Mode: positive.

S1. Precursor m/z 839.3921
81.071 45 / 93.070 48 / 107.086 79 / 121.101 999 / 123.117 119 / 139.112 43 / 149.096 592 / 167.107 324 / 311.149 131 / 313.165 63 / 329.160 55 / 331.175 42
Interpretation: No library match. No formula scored well. Low-mass fragments fit 123.117 C9H15+, 107.086 C8H11+. It comes off at 5.0 min.

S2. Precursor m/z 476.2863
121.101 999 / 122.105 53 / 123.117 103 C9H15+ / 139.112 40 C9H15O+ / 147.044 46 C9H7O2+ / 149.096 217 / 165.092 49 / 167.107 466 / 251.164 50 C15H23O3+ / 283.154 79 C15H23O5+ / 293.139 49 / 301.071 133 / 311.149 192 / 329.160 132 C16H25O7+
Interpretation: Tentative composition C23H42NO9+. It comes off at 5.0 min.

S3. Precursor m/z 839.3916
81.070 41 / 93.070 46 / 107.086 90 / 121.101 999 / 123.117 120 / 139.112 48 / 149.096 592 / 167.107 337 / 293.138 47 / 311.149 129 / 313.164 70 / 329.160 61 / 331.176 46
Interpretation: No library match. No formula scored well. Low-mass fragments fit 123.117 C9H15+, 107.086 C8H11+. It comes off at 5.0 min.

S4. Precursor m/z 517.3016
81.071 67 C6H9+ / 93.070 65 C7H9+ / 95.086 122 C7H11+ / 107.086 90 C8H11+ / 121.101 999 / 123.117 173 C9H15+ / 135.117 236 C10H15+ / 139.112 61 C9H15O+ / 149.096 304 / 153.128 270 C10H17O+ / 167.107 413 / 171.138 114 C10H19O2+ / 189.149 98 C10H21O3+ / 311.149 59 C16H23O6+
Interpretation: Likely formula C26H44O10 ([M+H]+, ion C26H45O10+). It comes off at 5.0 min.

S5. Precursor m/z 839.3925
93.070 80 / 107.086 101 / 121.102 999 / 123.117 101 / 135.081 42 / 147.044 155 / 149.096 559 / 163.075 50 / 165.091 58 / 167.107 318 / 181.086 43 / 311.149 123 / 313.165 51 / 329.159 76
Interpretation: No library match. No formula scored well. Low-mass fragments fit 123.117 C9H15+, 107.086 C8H11+, 93.070 C7H9+. It comes off at 5.0 min.

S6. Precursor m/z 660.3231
107.086 80 C8H11+ / 109.102 50 C8H13+ / 117.070 46 C9H9+ / 127.039 48 C6H7O3+ / 135.081 134 / 137.096 90 C9H13O+ / 163.075 257 / 165.091 302 / 181.086 999 C10H13O3+ / 199.097 41 C10H15O4+ / 327.144 152 C16H23O7+ / 507.223 87
Interpretation: Likely formula C31H46O14 ([M+NH4]+, ion C31H50NO14+). Another ion of the same compound would help confirm this. It comes off at 5.0 min.

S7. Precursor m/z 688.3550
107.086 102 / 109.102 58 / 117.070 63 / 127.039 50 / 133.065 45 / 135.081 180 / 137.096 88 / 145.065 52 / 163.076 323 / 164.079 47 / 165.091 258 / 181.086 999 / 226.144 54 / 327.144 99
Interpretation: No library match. No formula scored well. Low-mass fragments fit 137.096 C9H13O+, 127.039 C6H7O3+, 117.070 C9H9+, 109.102 C8H13+, 107.086 C8H11+. It comes off at 5.0 min.

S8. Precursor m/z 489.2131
93.070 230 C7H9+ / 107.086 407 C8H11+ / 109.102 522 C8H13+ / 117.070 163 C9H9+ / 119.086 306 C9H11+ / 121.102 383 / 135.081 316 / 137.096 469 C9H13O+ / 147.081 295 / 149.096 210 / 163.076 574 / 165.091 999 / 181.086 340 C10H13O3+ / 489.213 280 C26H33O9+ (precursor)
Interpretation: Tentative composition C26H33O9+. It comes off at 5.0 min.

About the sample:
Organism or sample type: Penstemon hirsutus
Acquired on: Orbitrap Fusion
Study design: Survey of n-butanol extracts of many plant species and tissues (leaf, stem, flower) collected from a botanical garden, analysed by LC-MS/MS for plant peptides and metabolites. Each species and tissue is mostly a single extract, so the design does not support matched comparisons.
Material: leaf
Setting: botanical garden, adult live plants
Project: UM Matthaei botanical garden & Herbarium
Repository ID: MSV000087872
